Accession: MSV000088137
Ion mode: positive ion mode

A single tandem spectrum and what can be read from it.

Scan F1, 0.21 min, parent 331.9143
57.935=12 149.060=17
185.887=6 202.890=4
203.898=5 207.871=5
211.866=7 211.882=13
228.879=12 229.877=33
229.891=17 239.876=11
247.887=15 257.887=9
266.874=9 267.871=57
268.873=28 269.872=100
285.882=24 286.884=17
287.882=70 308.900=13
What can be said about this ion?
Likely inorganic or metal-containing ion.
